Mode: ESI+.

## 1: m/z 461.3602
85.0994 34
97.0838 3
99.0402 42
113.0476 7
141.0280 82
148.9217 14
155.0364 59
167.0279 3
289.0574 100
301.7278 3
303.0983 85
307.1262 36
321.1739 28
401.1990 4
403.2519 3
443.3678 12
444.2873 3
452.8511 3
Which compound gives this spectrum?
Tentative composition C29H49O4+. A better scan would help confirm this. Some main peaks are unassigned, so the spectrum may be mixed. RT = 1049 s

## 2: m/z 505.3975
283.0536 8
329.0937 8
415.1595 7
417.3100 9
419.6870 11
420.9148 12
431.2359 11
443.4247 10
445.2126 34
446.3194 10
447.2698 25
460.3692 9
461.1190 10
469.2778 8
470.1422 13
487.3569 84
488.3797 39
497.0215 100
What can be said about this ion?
Tentative composition C30H53N2O4+. A better scan would help confirm this. Some main peaks are unassigned, so the spectrum may be mixed. RT = 1047 s

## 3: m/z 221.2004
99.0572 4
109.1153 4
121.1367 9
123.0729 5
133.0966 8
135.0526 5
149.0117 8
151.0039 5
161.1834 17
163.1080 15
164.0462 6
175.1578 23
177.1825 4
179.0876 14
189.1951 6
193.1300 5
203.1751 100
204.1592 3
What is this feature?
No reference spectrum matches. Formula: undetermined. Precursor loses C2H6O to 175.1578. RT = 1054 s

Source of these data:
Acquired on: LTQ Velos ETD
Method: LC-MS/MS lipidomics, positive mode
Run type: blank
Study: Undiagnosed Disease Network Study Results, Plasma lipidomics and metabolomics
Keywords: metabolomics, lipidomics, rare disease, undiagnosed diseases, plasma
